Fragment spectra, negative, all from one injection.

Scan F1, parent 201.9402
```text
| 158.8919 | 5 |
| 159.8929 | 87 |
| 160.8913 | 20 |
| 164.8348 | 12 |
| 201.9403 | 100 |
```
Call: Likely inorganic or metal-containing ion. Estimated probability 0.80. It comes off at 36.5 min. CE 21.5.

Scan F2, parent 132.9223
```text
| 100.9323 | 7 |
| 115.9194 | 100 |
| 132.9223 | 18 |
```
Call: Likely inorganic or metal-containing ion. This scan alone may not settle the call. Estimated probability 0.78. It comes off at 36.6 min. CE 21.5.

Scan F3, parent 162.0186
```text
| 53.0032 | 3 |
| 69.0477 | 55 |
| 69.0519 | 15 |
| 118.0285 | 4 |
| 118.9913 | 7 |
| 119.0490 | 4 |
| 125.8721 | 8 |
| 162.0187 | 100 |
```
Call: Likely inorganic or metal-containing ion. This scan alone may not settle the call. Estimated probability 0.78. The spectrum may be mixed. It comes off at 36.6 min. CE 21.5.

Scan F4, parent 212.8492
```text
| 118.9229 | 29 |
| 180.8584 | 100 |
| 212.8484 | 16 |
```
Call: Likely inorganic or metal-containing ion. Estimated probability 0.80. The spectrum may be mixed. It comes off at 36.6 min. CE 21.5.

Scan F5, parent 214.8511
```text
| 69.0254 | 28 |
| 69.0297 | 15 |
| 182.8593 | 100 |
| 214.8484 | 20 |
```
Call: Likely inorganic or metal-containing ion. This scan alone may not settle the call. Estimated probability 0.78. The spectrum may be mixed. It comes off at 36.6 min. CE 21.5.

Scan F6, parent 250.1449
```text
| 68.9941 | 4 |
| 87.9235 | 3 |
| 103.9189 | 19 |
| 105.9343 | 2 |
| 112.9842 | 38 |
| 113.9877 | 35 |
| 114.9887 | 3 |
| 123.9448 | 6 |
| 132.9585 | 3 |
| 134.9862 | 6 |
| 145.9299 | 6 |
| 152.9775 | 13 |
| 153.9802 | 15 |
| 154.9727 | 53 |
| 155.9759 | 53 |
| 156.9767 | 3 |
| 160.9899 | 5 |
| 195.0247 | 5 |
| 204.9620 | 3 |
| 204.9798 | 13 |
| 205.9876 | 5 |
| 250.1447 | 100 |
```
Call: Likely inorganic or metal-containing ion. Estimated probability 0.80. The spectrum may be mixed. It comes off at 36.6 min. CE 21.5.

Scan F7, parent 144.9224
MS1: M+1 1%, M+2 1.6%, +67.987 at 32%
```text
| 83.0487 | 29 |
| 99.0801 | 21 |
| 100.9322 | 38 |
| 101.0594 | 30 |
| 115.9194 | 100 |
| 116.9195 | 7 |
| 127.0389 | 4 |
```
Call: Likely inorganic or metal-containing ion. Estimated probability 0.80. It comes off at 36.6 min. CE 21.5.

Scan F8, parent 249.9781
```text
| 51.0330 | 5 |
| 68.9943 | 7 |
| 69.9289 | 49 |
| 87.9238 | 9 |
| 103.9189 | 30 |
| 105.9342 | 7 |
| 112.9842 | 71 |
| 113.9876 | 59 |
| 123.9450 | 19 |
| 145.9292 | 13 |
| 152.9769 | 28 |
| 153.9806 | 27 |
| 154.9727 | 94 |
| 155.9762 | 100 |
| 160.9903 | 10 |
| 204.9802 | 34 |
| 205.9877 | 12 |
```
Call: Likely inorganic or metal-containing ion. Estimated probability 0.80. The spectrum may be mixed. It comes off at 36.6 min. CE 21.5.

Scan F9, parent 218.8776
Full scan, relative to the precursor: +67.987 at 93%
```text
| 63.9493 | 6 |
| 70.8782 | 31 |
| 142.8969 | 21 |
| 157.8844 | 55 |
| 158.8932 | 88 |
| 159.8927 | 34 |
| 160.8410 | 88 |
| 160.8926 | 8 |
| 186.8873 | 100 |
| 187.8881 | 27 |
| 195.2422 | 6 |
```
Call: Likely inorganic or metal-containing ion. Estimated probability 0.80. It comes off at 36.5 min. CE 21.5.

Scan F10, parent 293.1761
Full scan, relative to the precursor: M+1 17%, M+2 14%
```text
| 70.0686 | 8 |
| 70.0730 | 11 |
| 71.0124 | 6 |
| 112.9844 | 17 |
| 166.8903 | 10 |
| 220.1462 | 10 | C14H20O2-•
| 221.1543 | 59 | C14H21O2- (C3H4O2 lost)
| 236.1051 | 100 | C13H16O4-•
| 260.8778 | 71 |
| 260.9044 | 4 |
| 293.1767 | 49 | precursor
```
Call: C17H25O4-; most likely C17H26O4 as [M-H]-. No structure assigned. This scan alone may not settle the call. Estimated probability 0.86. It comes off at 36.6 min. CE 21.5.

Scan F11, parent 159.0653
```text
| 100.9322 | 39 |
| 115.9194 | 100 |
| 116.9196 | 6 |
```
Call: Likely inorganic or metal-containing ion. Estimated probability 0.80. The spectrum may be mixed. It comes off at 36.5 min. CE 21.5.

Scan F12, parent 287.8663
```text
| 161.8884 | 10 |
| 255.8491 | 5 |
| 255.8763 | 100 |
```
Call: Likely inorganic or metal-containing ion. This scan alone may not settle the call. Estimated probability 0.78. It comes off at 36.6 min. CE 21.5.

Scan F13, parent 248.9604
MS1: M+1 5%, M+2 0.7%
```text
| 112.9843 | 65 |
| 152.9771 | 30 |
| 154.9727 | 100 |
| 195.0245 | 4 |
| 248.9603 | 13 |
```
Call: Likely inorganic or metal-containing ion. Estimated probability 0.80. It comes off at 36.6 min. CE 21.5.

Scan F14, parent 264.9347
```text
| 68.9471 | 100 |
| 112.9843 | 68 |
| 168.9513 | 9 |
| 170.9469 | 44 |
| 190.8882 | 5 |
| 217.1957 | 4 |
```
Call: Likely inorganic or metal-containing ion. Estimated probability 0.80. It comes off at 36.6 min. CE 21.5.

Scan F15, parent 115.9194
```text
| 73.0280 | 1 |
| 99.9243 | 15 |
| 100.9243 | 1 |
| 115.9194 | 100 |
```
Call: Likely inorganic or metal-containing ion. This scan alone may not settle the call. Estimated probability 0.78. It comes off at 36.5 min. CE 21.5.

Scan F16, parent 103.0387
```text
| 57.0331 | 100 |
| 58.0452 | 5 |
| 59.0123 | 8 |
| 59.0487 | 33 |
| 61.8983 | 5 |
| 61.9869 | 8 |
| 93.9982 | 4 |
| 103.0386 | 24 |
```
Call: Neutral losses: CO2 to 59.0487, CH2O2 to 57.0331. It comes off at 36.5 min. CE 21.5.

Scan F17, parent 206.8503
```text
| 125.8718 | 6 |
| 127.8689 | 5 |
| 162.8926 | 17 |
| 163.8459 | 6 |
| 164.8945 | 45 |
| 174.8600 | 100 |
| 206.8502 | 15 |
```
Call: Likely inorganic or metal-containing ion. Estimated probability 0.80. The spectrum may be mixed. It comes off at 36.6 min. CE 21.5.

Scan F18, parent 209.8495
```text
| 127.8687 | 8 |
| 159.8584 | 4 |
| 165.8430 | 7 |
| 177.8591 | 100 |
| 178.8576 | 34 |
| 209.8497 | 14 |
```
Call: Likely inorganic or metal-containing ion. Estimated probability 0.80. It comes off at 36.6 min. CE 21.5.

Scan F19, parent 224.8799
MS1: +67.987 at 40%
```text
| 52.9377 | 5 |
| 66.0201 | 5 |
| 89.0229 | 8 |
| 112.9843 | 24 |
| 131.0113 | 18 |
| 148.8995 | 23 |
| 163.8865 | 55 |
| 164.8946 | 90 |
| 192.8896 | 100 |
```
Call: Likely inorganic or metal-containing ion. Estimated probability 0.80. It comes off at 36.6 min. CE 21.5.

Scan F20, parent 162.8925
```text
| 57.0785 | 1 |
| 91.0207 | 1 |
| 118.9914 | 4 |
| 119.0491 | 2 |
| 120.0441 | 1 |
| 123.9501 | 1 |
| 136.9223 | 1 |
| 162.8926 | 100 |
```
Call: Likely inorganic or metal-containing ion. This scan alone may not settle the call. Estimated probability 0.78. It comes off at 36.6 min. CE 21.5.

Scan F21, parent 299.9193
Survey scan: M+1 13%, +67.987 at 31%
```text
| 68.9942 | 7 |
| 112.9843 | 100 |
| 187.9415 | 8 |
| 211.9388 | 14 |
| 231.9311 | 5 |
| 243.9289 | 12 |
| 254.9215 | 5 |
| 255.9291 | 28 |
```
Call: Likely inorganic or metal-containing ion. Estimated probability 0.80. It comes off at 36.6 min. CE 21.5.

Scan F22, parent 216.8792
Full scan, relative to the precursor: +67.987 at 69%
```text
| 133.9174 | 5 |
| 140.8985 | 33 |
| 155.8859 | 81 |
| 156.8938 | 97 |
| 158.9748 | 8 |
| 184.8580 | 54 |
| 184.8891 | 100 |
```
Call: Likely inorganic or metal-containing ion. Estimated probability 0.80. It comes off at 36.5 min. CE 21.5.

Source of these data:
Source: Solanum lycopersicum
MS platform: Thermo Q Exactive Plus Orbitrap
Strain: Moneymaker
Method: C30 reversed phase, negative mode
Material: roots
Treatment: control (no waterlogging)
Extract: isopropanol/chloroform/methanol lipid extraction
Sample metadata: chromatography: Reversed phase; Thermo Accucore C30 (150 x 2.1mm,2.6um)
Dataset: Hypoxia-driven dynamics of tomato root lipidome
